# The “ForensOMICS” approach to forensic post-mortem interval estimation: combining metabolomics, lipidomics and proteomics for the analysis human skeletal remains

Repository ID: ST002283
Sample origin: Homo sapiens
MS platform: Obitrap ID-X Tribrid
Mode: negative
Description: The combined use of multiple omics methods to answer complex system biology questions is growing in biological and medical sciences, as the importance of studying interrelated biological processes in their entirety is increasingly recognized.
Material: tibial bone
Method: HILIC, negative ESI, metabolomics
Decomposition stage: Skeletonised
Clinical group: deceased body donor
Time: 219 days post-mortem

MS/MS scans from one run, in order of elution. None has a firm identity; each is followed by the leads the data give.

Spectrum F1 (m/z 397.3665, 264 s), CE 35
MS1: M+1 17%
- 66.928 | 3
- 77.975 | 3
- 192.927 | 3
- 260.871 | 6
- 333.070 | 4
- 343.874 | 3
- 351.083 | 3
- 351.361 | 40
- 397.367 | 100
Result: Tentative composition C25H49O3-. Class: Fatty Acyls.
Peaks: 397.367: C25H49O3- precursor; 351.361: C24H47O- (loss of CH2O2)

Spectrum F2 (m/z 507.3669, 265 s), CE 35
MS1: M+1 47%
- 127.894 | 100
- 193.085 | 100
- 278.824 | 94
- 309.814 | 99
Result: Composition C30H51O6-; not identified further. A better scan would help confirm this. Much of the strong signal is not assigned to this ion.

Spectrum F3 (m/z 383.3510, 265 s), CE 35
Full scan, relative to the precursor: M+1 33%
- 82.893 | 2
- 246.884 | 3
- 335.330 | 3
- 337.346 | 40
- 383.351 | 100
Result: Tentative composition C24H47O3-.
Peaks: 383.351: C24H47O3- precursor; 337.346: C23H45O- (loss of CH2O2); 335.330: C23H43O- (loss of CH4O2)

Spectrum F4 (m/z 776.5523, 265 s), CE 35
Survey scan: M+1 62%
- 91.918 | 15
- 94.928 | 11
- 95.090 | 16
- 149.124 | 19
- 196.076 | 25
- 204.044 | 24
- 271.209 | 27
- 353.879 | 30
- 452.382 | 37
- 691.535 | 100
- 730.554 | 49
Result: Tentatively the lipid HexCer 34:1;O4 (C40H77NO10, [M+HCOO]-).
Peaks: 691.535: C38H75O10- (loss of C3H3NO2); 196.076: C13H10NO-

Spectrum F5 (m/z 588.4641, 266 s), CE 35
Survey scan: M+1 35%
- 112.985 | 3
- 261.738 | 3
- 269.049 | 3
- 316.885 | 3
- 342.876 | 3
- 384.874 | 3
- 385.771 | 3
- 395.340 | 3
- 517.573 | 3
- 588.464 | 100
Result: Composition C33H66NO5S-; not identified further. A better scan would help confirm this.

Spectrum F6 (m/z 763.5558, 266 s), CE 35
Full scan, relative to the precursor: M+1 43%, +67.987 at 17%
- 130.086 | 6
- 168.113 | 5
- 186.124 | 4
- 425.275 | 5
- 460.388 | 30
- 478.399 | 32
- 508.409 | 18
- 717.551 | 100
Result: Tentative composition C42H75N4O8-.
Peaks: 717.551: C41H73N4O6- (loss of CH2O2); 460.388: C28H50N3O2-; 425.275: C21H37N4O5-; 186.124: C8H16N3O2-; 168.113: C8H14N3O-; 130.086: C6H12NO2-

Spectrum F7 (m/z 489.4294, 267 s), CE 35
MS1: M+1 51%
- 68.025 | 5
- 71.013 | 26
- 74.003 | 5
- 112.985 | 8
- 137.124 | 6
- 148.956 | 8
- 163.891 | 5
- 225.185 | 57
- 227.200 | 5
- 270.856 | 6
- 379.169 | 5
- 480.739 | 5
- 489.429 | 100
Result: Tentative composition C32H57O3-. A better scan would help confirm this.
Peaks: 489.429: C32H57O3- precursor; 227.200: C14H27O2-; 225.185: C14H25O2-; 71.013: C3H3O2-

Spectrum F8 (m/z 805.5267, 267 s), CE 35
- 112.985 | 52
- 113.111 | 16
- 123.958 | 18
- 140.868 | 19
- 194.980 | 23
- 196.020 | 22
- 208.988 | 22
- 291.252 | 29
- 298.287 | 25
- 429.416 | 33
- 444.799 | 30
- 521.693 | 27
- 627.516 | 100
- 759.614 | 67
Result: Tentative composition C41H74N4NaO10-. This ion alone may not settle the call.
